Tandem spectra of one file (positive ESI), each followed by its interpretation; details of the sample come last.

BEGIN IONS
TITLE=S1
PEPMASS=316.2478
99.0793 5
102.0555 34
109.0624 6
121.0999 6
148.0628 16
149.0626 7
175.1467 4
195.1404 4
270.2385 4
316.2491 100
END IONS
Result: Tentative composition C17H34NO4+. RT = 5.0 min

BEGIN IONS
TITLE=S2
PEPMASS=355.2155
85.1004 4 C6H13+
89.0590 9 C4H9O2+
107.0705 100 C4H11O3+
108.0732 5
187.0269 14 C4H11O6S+
275.2581 14 C16H35O3+ (SO3 lost)
END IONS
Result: Likely 2-(2-dodecoxyethoxy)ethyl hydrogen sulfate, CCCCCCCCCCCCOCCOCCOS(=O)(=O)O or a close isomer (C16H34O6S, [M+H]+). RT = 5.8 min.
Candidates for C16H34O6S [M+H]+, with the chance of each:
  2-(2-dodecoxyethoxy)ethyl hydrogen sulfate, CCCCCCCCCCCCOCCOCCOS(=O)(=O)O 0.75
  none of these 0.25

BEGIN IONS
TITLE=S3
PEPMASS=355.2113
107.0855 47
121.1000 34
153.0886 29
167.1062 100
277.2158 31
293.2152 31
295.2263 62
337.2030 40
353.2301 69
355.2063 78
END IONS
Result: Fragments with one fitting formula: 107.0855 C8H11+. RT = 5.0 min

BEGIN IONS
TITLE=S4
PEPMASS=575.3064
171.1017 34 C9H15O3+
213.1120 51 C11H17O4+
227.1282 100 C12H19O4+
228.1306 22
369.1907 30 C19H29O7+
387.2011 48 C19H31O8+
401.2191 49 C20H33O8+
539.2863 30 C28H43O10+ (2 H2O lost)
557.2972 52 C28H45O11+ (H2O lost)
558.3004 23
END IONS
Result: Tentative composition C28H47O12+. RT = 5.2 min

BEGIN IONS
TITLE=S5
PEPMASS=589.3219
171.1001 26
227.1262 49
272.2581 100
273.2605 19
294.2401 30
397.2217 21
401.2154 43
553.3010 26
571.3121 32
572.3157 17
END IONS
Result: The ion is C29H49O12+. This scan alone may not settle the call. Some main peaks are unassigned, so the spectrum may be mixed. RT = 5.4 min

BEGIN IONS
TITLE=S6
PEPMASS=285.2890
183.1695 4
240.2323 100 C15H30NO+ (C2H7N lost)
241.2369 17
242.2393 4
249.1837 4
267.1952 7
285.2906 89 C17H37N2O+ (precursor)
END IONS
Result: Tentative composition C17H37N2O+. This scan alone may not settle the call. RT = 5.4 min.
Candidates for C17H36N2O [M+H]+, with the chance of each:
  N-[2-(dimethylamino)ethyl]tridecanamide, CCCCCCCCCCCCC(=O)NCCN(C)C 0.09
  N-[3-(Dimethylamino)propyl]dodecanamide, CCCCCCCCCCCC(=O)NCCCN(C)C 0.05
  none of these 0.86

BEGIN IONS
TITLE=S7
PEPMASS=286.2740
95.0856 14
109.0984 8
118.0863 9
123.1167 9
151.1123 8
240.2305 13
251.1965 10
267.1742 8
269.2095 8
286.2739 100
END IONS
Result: Tentative composition C17H36NO2+. RT = 5.5 min

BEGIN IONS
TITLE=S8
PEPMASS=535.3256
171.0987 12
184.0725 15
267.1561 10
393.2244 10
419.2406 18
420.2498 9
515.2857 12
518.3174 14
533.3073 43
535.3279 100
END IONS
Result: No annotation. RT = 5.0 min

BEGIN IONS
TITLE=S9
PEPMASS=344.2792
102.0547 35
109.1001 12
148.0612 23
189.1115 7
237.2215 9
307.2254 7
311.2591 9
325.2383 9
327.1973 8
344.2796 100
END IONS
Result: Tentative composition C19H38NO4+. RT = 5.6 min

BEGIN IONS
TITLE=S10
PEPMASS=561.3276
227.1285 77 C12H19O4+
294.2409 83
355.2112 41 C19H31O6+
373.2241 47 C19H33O7+
387.2383 34 C20H35O7+
401.2180 41 C20H33O8+
415.2326 30 C21H35O8+
525.3051 51 C28H45O9+ (2 H2O lost)
543.3152 100 C28H47O10+ (H2O lost)
544.3208 29
END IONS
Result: Tentative composition C28H49O11+. RT = 5.3 min

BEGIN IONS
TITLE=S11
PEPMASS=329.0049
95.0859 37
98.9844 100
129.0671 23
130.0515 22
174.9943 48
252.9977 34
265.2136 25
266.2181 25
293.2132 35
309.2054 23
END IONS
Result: Fragments with one fitting formula: 95.0859 C7H11+. RT = 5.3 min

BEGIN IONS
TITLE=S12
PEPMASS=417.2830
107.0866 2 C8H11+
119.0861 27 C9H11+
120.0894 6
125.0969 2 C8H13O+
129.0542 3 C6H9O3+
135.0804 4 C9H11O+
149.0246 2
287.2013 2
415.2146 2
417.2826 100 C20H42NaO7+ (precursor)
END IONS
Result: C20H42NaO7+; most likely C20H42O7 as [M+Na]+. No structure assigned. This ion alone may not settle the call. RT = 5.6 min

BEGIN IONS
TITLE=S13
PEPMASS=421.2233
341.2672 100 C18H38NaO4+ (SO3 lost)
342.2691 15
421.2243 18 C18H38NaO7S+ (precursor)
END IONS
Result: Tentatively 2-[2-(2-dodecoxyethoxy)ethoxy]ethyl hydrogen sulfate, CCCCCCCCCCCCOCCOCCOCCOS(=O)(=O)O or a related isomer (C18H38O7S, [M+Na]+). Likely class: Organic sulfuric acids and derivatives. RT = 5.8 min.
Candidates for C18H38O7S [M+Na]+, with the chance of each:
  2-[2-(2-dodecoxyethoxy)ethoxy]ethyl hydrogen sulfate, CCCCCCCCCCCCOCCOCCOCCOS(=O)(=O)O 0.53
  none of these 0.47

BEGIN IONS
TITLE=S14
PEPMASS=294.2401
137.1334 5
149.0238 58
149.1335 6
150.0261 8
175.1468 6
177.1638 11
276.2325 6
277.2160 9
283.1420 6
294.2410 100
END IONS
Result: The ion is C16H33NNaO2+. This ion alone may not settle the call. RT = 5.2 min

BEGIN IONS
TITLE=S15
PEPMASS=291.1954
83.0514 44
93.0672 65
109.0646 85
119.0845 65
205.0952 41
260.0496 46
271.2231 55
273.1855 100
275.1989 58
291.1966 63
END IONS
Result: The ion is C18H27O3+. Some main peaks are unassigned, so the spectrum may be mixed. RT = 5.1 min

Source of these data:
Listed for the study as a whole: Homo sapiens, environmental samples
Mass spectrometer: maXis
Preparation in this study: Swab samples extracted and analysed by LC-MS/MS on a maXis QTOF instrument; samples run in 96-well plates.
Sample metadata: material: house floor surface
Dataset: Amazon skin and environmental samples
Tags: Amazon, skin, environment
